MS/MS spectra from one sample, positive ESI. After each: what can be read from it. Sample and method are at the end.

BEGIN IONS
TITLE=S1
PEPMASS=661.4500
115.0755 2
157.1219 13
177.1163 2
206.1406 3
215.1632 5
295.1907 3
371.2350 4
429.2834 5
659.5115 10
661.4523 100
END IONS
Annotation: Low-mass fragments fit 157.1219 C9H17O2+, 115.0755 C6H11O2+. Retention 678 s.

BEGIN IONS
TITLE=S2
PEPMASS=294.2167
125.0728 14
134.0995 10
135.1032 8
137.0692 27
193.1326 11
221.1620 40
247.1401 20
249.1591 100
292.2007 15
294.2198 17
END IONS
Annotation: Ion formula probably C16H28N3O2+. A better scan would help confirm this. Retention 635 s.

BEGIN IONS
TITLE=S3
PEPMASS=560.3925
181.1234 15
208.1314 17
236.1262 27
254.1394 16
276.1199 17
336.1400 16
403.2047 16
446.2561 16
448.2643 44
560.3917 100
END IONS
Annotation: Ion formula probably C31H55NNaO6+. A better scan would help confirm this. Retention 617 s.

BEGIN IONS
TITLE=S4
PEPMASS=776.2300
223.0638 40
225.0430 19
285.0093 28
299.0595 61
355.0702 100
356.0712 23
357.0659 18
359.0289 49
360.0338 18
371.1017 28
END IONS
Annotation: Likely siloxane background ion. Retention 665 s.

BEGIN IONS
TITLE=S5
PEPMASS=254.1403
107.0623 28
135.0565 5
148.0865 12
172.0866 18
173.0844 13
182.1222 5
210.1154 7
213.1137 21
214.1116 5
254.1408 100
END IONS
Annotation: Composition C14H16N5+; not identified further. A better scan would help confirm this. Retention 786 s.

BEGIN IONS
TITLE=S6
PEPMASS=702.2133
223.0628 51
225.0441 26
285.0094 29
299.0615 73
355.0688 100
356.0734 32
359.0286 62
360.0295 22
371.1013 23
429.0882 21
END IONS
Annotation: Likely siloxane background ion. Retention 634 s.

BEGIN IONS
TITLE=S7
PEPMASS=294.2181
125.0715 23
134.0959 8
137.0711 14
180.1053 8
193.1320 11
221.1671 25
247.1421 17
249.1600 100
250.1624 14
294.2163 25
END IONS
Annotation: Neutral losses: C2H7N to 249.1600. Low-mass fragments fit 137.0711 C7H9N2O+, 134.0959 C9H12N+, 125.0715 C6H9N2O+. Tentative formulas, best first: C16H28N3O2+ 0.14. Retention 673 s.

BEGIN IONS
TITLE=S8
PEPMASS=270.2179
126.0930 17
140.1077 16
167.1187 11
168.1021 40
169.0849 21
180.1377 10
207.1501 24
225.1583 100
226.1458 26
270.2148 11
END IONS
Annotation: Composition C14H28N3O2+; not identified further. A better scan would help confirm this. Retention 654 s.

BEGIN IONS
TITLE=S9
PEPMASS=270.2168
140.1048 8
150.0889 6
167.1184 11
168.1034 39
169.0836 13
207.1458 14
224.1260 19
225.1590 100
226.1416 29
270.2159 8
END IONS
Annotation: Ion formula probably C14H28N3O2+. A better scan would help confirm this. Retention 747 s.

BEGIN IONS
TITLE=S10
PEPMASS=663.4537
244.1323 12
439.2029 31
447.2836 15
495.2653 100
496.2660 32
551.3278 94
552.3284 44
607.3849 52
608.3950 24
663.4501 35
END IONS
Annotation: [M+H]+ of C42H63O4P, probably Tris(2,4-di-tert-butylphenyl)phosphate, CC(C)(C)c1ccc(OP(=O)(Oc2ccc(C(C)(C)C)cc2C(C)(C)C)Oc2ccc(C(C)(C)C)cc2C(C)(C)C)c(C(C)(C)C)c1. Class: Organic phosphoric acids and derivatives. Retention 631 s.
Fragment ions: 439.2029 = C26H32O4P+ | 495.2653 = C30H40O4P+ | 551.3278 = C34H48O4P+ | 663.4501 = precursor
Candidates for C42H63O4P [M+H]+, with the chance of each: Tris(2,4-di-tert-butylphenyl)phosphate, CC(C)(C)c1ccc(OP(=O)(Oc2ccc(C(C)(C)C)cc2C(C)(C)C)Oc2ccc(C(C)(C)C)cc2C(C)(C)C)c(C(C)(C)C)c1, p=0.80 | not listed, p=0.20

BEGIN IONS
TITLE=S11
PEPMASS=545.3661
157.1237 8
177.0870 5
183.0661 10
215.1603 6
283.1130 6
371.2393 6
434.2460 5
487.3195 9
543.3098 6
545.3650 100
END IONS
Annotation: Ion formula probably C27H54NaO9+. This ion alone may not settle the call. Retention 611 s.

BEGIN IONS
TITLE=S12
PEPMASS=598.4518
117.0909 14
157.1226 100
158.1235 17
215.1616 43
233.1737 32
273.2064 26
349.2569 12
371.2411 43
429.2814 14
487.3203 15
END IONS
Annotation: Ion formula probably C30H64NO10+. Retention 645 s.

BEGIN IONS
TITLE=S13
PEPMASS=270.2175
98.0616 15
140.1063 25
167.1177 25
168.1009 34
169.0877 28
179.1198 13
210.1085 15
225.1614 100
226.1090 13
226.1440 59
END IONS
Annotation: Composition C14H28N3O2+; not identified further. A better scan would help confirm this. Retention 714 s.

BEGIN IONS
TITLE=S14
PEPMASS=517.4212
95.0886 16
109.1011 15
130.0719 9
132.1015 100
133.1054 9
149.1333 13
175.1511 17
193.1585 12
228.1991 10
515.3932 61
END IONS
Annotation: Low-mass fragments fit 109.1011 C8H13+. Retention 628 s.

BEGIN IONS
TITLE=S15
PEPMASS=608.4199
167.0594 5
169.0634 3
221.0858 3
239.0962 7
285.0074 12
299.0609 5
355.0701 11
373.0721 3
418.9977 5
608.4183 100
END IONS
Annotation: Likely siloxane background ion. Retention 757 s.

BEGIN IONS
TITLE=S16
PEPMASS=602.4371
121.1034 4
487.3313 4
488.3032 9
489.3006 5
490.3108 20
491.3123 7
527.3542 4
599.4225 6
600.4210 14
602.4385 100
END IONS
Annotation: Ion formula probably C34H61NNaO6+. A better scan would help confirm this. Retention 656 s.

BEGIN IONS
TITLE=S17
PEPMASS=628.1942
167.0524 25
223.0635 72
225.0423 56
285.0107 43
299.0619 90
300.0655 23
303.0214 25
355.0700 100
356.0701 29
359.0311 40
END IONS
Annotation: Likely siloxane background ion. Retention 608 s.

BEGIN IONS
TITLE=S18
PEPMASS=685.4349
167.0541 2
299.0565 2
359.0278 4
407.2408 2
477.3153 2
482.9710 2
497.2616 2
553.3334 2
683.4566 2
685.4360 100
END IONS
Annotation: Ion formula probably C42H63NaO4P+. This ion alone may not settle the call. Retention 620 s.

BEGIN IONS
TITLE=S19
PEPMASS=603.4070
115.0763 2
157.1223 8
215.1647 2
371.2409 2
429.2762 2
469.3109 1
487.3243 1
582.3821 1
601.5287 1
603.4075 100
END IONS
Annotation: Ion C30H60NaO10+, likely [M+Na]+ of C30H60O10; structure open. A better scan would help confirm this. Retention 644 s.
Fragment ions: 115.0763 = C6H11O2+ | 157.1223 = C9H17O2+ | 215.1647 = C12H23O3+ | 371.2409 = C18H36NaO6+ | 487.3243 = C24H48NaO8+ | 603.4075 = precursor

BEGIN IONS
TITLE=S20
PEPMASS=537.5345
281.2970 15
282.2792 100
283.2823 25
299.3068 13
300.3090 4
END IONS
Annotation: Tentative formulas, best first: C34H69N2O2+ 0.29. Retention 649 s.

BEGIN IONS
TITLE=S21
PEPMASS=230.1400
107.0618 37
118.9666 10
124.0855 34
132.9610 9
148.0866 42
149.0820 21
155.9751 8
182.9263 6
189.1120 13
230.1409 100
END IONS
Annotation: Composition C12H16N5+; not identified further. A better scan would help confirm this. Retention 789 s.

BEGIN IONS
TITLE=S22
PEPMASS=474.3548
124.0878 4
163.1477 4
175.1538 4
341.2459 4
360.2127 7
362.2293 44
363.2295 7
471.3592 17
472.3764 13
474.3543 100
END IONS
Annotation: Low-mass fragments fit 163.1477 C12H19+. Retention 629 s.

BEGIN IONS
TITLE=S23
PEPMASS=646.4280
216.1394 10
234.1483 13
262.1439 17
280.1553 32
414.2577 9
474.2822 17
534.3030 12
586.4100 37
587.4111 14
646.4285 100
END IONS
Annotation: Ion formula probably C35H61NNaO8+. Retention 615 s.
Fragment ions: 234.1483 = C14H20NO2+ | 262.1439 = C15H20NO3+ | 280.1553 = C15H22NO4+ | 474.2822 = C25H41NNaO6+ | 534.3030 = C27H45NNaO8+ | 646.4285 = precursor

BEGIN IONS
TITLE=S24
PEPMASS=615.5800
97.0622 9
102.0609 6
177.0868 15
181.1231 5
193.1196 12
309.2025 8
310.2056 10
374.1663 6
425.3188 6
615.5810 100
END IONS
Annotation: Composition C38H76N2NaO2+; not identified further. This ion alone may not settle the call. Retention 663 s.

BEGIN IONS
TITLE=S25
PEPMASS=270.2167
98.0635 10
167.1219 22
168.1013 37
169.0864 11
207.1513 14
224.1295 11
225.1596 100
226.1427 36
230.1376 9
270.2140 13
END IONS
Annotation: Ion C14H28N3O2+, likely [M+H]+ of C14H27N3O2; structure open. A better scan would help confirm this. Retention 779 s.
Fragment ions: 168.1013 = C9H14NO2+ | 225.1596 = C12H21N2O2+ (C2H7N lost)

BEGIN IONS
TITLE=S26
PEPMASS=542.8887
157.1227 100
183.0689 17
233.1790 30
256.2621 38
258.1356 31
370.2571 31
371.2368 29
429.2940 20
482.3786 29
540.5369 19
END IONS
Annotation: Low-mass fragments fit 157.1227 C9H17O2+. Retention 612 s.

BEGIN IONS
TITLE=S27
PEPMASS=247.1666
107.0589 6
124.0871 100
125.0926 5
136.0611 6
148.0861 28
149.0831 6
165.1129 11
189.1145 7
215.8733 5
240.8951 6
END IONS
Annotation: Composition C12H19N6+; not identified further. A better scan would help confirm this. Retention 788 s.
Fragment ions: 124.0871 = C6H10N3+ | 136.0611 = C5H6N5+ | 148.0861 = C8H10N3+ (C4H9N3 lost) | 149.0831 = C7H9N4+ (C5H10N2 lost) | 165.1129 = C8H13N4+ (C4H6N2 lost) | 189.1145 = C10H13N4+ (C2H6N2 lost)

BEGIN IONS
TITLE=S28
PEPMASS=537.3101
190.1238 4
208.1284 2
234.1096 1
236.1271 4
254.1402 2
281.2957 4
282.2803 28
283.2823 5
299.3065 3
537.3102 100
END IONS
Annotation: Ion formula probably C31H47NaO4P+. This ion alone may not settle the call. Retention 618 s.

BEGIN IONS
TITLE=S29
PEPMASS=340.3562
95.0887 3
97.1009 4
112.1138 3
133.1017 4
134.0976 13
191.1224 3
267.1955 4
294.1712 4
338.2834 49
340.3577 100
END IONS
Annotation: Low-mass fragments fit 133.1017 C10H13+, 97.1009 C7H13+. Retention 632 s.

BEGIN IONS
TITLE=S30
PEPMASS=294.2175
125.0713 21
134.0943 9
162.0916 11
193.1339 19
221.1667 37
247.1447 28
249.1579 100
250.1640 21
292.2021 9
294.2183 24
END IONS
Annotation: Low-mass fragments fit 125.0713 C6H9N2O+. Retention 768 s.

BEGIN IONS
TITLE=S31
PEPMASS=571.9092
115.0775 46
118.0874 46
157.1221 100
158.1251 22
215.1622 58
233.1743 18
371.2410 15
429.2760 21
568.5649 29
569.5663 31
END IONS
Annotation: Low-mass fragments fit 157.1221 C9H17O2+. Retention 628 s.

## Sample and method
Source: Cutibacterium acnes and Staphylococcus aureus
Instrument: maXis
Study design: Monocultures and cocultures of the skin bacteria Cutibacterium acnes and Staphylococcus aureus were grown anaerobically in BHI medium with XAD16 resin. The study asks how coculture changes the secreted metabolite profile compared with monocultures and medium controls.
Sample metadata: method: C18 reversed phase, maXis Q-TOF, ESI positive; treatment: coculture; medium: BHI with XAD16; extract: methanol-water (4:1); material: culture XAD16 extract; strain: KPA171202 and JE2; setting: anaerobic
Study: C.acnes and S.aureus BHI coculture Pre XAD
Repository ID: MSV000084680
